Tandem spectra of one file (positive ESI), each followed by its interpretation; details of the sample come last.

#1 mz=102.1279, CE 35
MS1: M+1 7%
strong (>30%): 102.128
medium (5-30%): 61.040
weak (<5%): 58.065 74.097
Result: Composition C6H16N+; not identified further. Eluted at 7.9 min.

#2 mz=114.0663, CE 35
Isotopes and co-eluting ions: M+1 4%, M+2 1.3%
strong (>30%): 114.066 [precursor]
medium (5-30%): 44.050 [C2H6N+ loss of C2H2N2O] 86.071 [C3H8N3+ loss of CO]
weak (<5%): 70.065
Result: Ion C4H8N3O+, likely [M+H]+ of C4H7N3O; structure open. Eluted at 7.9 min.
Chance of each structure for C4H7N3O [M+H]+: Creatinine, CN1CC(=O)NC1=N, p=0.33; not listed, p=0.67

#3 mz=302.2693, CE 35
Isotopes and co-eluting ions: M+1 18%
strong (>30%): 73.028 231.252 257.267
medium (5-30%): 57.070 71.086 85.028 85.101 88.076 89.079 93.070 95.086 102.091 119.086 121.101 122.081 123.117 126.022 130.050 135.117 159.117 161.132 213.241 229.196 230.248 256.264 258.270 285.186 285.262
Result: Composition C17H36NO3+; not identified further. This scan alone may not settle the call. Some main peaks are unassigned, so the spectrum may be mixed. Eluted at 7.8 min.

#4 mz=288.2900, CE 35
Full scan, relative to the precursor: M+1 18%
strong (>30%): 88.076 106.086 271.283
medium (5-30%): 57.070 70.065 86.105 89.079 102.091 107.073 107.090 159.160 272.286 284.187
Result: Composition C17H38NO2+; not identified further. Some main peaks are unassigned, so the spectrum may be mixed. Eluted at 7.9 min.

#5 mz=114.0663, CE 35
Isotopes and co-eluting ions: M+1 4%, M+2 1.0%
strong (>30%): 114.066 [precursor]
medium (5-30%): 44.050 [C2H6N+ loss of C2H2N2O] 86.071 [C3H8N3+ loss of CO]
weak (<5%): 70.065
Result: Ion C4H8N3O+, likely [M+H]+ of C4H7N3O; structure open. Eluted at 7.9 min.
Chance of each structure for C4H7N3O [M+H]+: Creatinine, CN1CC(=O)NC1=N, p=0.36; not listed, p=0.64

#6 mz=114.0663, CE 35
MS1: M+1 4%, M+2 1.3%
strong (>30%): 114.066 [precursor]
medium (5-30%): 44.050 [C2H6N+ loss of C2H2N2O] 86.071 [C3H8N3+ loss of CO]
weak (<5%): 70.065
Result: Ion C4H8N3O+, likely [M+H]+ of C4H7N3O; structure open. Eluted at 7.9 min.
Chance of each structure for C4H7N3O [M+H]+: Creatinine, CN1CC(=O)NC1=N, p=0.36; not listed, p=0.64

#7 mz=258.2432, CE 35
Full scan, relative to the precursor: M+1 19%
strong (>30%): 73.028 [C3H5O2+] 212.238 [C14H30N+ loss of CH2O2] 258.243 [precursor]
medium (5-30%): 57.070 [C4H9+] 71.086 [C5H11+] 76.076 [C3H10NO+] 213.241
weak (<5%): 58.065 [C3H8N+] 81.070 85.101 [C6H13+] 90.055 95.086 [C7H11+] 130.050 157.102 199.148 230.248 241.159
Result: Ion C15H32NO2+, likely [M+H]+ of C15H31NO2; structure open. Eluted at 7.9 min.

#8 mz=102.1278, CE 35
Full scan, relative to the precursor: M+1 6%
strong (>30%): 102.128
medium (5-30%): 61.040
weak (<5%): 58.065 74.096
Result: Composition C6H16N+; not identified further. Eluted at 7.8 min.

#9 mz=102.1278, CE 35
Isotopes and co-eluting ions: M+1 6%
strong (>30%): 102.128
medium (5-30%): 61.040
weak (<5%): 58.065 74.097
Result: Composition C6H16N+; not identified further. Eluted at 7.9 min.

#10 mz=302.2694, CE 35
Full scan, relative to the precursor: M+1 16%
strong (>30%): 73.028 [C3H5O2+] 81.070 [C6H9+] 95.086 [C7H11+] 121.101 [C9H13+] 161.133 [C12H17+] 189.164 [C14H21+] 229.195 231.252 257.267
medium (5-30%): 57.070 [C4H9+] 85.029 [C4H5O2+] 88.076 [C4H10NO+] 93.070 [C7H9+] 105.070 [C8H9+] 107.086 [C8H11+] 109.101 [C8H13+] 119.086 [C9H11+] 123.117 [C9H15+] 126.022 130.050 133.101 [C10H13+] 135.117 [C10H15+] 145.101 [C11H13+] 147.117 [C11H15+] 148.061 149.133 [C11H17+] 159.117 [C12H15+] 173.133
Result: Ion C17H36NO3+, likely [M+H]+ of C17H35NO3; structure open. This scan alone may not settle the call. Eluted at 7.9 min.

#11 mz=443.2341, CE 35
strong (>30%): 443.234 [precursor]
medium (5-30%): 81.070 [C6H9+] 95.085 [C7H11+] 119.086 [C9H11+] 121.101 [C9H13+] 133.065 [C9H9O+] 415.202 [C26H27N2O3+ loss of C2H4] 416.206
weak (<5%): 67.054 [C5H7+] 69.070 [C5H9+] 83.049 [C5H7O+] 83.085 [C6H11+] 85.028 [C4H5O2+] 85.065 [C5H9O+] 87.044 [C4H7O2+] 93.070 [C7H9+] 105.070 [C8H9+] 107.086 [C8H11+] 109.101 [C8H13+] 114.066 133.101 [C10H13+] 135.117 [C10H15+] 149.096 [C10H13O+] 161.096 [C11H13O+] 175.112 [C12H15O+] 189.164 [C14H21+] 193.123 [C12H17O2+] 249.185 [C16H25O2+]
Result: Tentative composition C28H31N2O3+. This scan alone may not settle the call. The spectrum may be mixed. Eluted at 7.9 min.

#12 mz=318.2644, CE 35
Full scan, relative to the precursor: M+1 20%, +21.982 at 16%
strong (>30%): 73.028 [C3H5O2+] 165.091 [C10H13O2+]
medium (5-30%): 57.070 [C4H9+] 69.070 [C5H9+] 81.070 [C6H9+] 93.070 [C7H9+] 95.086 [C7H11+] 97.101 [C7H13+] 107.086 [C8H11+] 109.101 [C8H13+] 121.101 [C9H13+] 125.096 [C8H13O+] 137.096 [C9H13O+] 149.096 [C10H13O+] 163.112 [C11H15O+] 177.092 189.091 191.107 203.107 205.122 255.175 256.264 [C16H34NO+ loss of CH2O3] 270.243 [C16H32NO2+ loss of CH4O2] 273.149 273.185 283.169 301.181 318.265 [precursor]
Result: Tentative composition C17H36NO4+. This scan alone may not settle the call. Eluted at 7.9 min.

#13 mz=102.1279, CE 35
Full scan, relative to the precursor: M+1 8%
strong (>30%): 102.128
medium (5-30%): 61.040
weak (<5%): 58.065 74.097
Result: Composition C6H16N+; not identified further. Eluted at 7.9 min.

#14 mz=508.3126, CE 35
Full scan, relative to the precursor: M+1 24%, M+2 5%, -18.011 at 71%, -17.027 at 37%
strong (>30%): 81.070 [C6H9+] 95.086 [C7H11+] 114.066 279.232 [C18H31O2+] 333.204 333.240
medium (5-30%): 61.040 67.054 [C5H7+] 69.070 [C5H9+] 97.102 [C7H13+] 109.101 [C8H13+] 121.101 [C9H13+] 123.117 [C9H15+] 125.096 [C8H13O+] 133.101 [C10H13+] 135.117 [C10H15+] 137.133 [C10H17+] 139.112 [C9H15O+] 141.018 [C6H5O4+] 147.117 [C11H15+] 149.133 [C11H17+] 161.133 [C12H17+] 185.117 [C10H17O3+] 195.138 [C12H19O2+] 243.211 [C18H27+] 255.211 [C19H27+] 261.222 [C18H29O+] 280.235
Result: Ion C24H46NO10+, likely [M+NH4]+ of C24H42O10; structure open. Class: Fatty Acyls. This scan alone may not settle the call. Eluted at 7.8 min.
Chance of each structure for C24H42O10 [M+NH4]+: 12-Hydroxy-13-O-glucuronoside-octadec-9Z-enoate, CCCCCC(O)C(CC=CCCCCCCCC(=O)O)OC1OC(C(=O)O)C(O)C(O)C1O, p=0.10; 12-O-Glucuronoside-13-hydroxyoctadec-9Z-enoate, CCCCCC(OC1OC(C(=O)O)C(O)C(O)C1O)C(O)CC=CCCCCCCCC(=O)O, p=0.10; 9-Hydroxy-10-O-glucuronoside-12Z-octadecenoate, CCCCCC=CCC(OC1OC(C(=O)O)C(O)C(O)C1O)C(O)CCCCCCCC(=O)O, p=0.05; 10-Hydroxy-octadec-12Z-enoate-9-glucuronide, CCCCCC=CCC(O)C(CCCCCCCC(=O)O)OC1OC(C(=O)O)C(O)C(O)C1O, p=0.04; not listed, p=0.71

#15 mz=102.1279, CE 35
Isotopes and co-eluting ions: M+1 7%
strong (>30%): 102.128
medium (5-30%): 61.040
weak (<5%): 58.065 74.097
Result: Composition C6H16N+; not identified further. Eluted at 7.9 min.

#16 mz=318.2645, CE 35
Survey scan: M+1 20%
strong (>30%): 73.028 [C3H5O2+] 165.091 [C10H13O2+] 318.264 [precursor]
medium (5-30%): 57.070 [C4H9+] 95.086 [C7H11+] 97.101 [C7H13+] 104.071 [C4H10NO2+] 149.096 [C10H13O+] 150.076 [C5H12NO4+] 177.091 189.092 203.107 246.243 [C14H32NO2+ loss of C3H4O2] 270.243 [C16H32NO2+ loss of CH4O2] 273.148 273.186 283.170 301.180
weak (<5%): 71.086 93.070 [C7H9+] 109.101 [C8H13+] 121.101 [C9H13+] 125.096 [C8H13O+] 191.107 205.122 228.232 [C14H30NO+ loss of C3H6O3] 255.174 271.246
Result: Tentative composition C17H36NO4+. This scan alone may not settle the call. Eluted at 7.9 min.

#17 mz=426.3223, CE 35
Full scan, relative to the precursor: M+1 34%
strong (>30%): 119.086 [C9H11+] 355.264 [C24H35O2+ loss of H9NO3]
medium (5-30%): 71.086 [C5H11+] 81.070 [C6H9+] 85.065 [C5H9O+] 89.060 95.086 [C7H11+] 105.070 [C8H9+] 107.086 [C8H11+] 114.066 121.101 [C9H13+] 122.027 133.101 [C10H13+] 147.118 [C11H15+] 148.076 159.117 [C12H15+] 199.148 [C15H19+] 207.175 [C14H23O+] 209.118 [C12H17O3+] 213.164 [C16H21+] 227.143 [C16H19O+] 245.154 251.199 337.254 356.267 373.274 [C24H37O3+ loss of 2 H2O + NH3]
weak (<5%): 247.170 319.243
Result: [M+NH4]+ of C24H40O5; a weak lead is cholic acid, CC(CCC(=O)O)C1CCC2C3C(O)CC4CC(O)CCC4(C)C3CC(O)C12C or something close to it. Class: Steroids and steroid derivatives. Eluted at 7.9 min.

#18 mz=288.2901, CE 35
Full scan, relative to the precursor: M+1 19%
strong (>30%): 88.076 106.086 271.283
medium (5-30%): 57.070 [C4H9+] 57.072 70.065 71.086 [C5H11+] 82.945 92.964 102.091 105.942 107.090 119.086 133.101 139.058 169.895 245.267 272.286
Result: Composition C17H38NO2+; not identified further. Eluted at 7.9 min.

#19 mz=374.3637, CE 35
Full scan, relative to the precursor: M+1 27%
strong (>30%): 356.353 [C22H46NO2+ loss of H2O] 374.363 [precursor]
medium (5-30%): 357.356
weak (<5%): 106.086 [C4H12NO2+] 118.087 [C5H12NO2+] 338.342 [C22H44NO+ loss of 2 H2O]
Result: [M+H]+ of C22H47NO3; a weak lead is 1-[bis(2-hydroxyethyl)amino]octadecan-2-ol, CCCCCCCCCCCCCCCCC(O)CN(CCO)CCO or something close to it. Eluted at 7.9 min.
Chance of each structure for C22H47NO3 [M+H]+: 1-[bis(2-hydroxyethyl)amino]octadecan-2-ol, CCCCCCCCCCCCCCCCC(O)CN(CCO)CCO, p=0.66; not listed, p=0.34

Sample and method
Acquired on: Thermo Orbitrap Exploris 480
Study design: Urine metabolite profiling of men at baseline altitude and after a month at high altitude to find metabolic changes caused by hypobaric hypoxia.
Run type: pooled QC
This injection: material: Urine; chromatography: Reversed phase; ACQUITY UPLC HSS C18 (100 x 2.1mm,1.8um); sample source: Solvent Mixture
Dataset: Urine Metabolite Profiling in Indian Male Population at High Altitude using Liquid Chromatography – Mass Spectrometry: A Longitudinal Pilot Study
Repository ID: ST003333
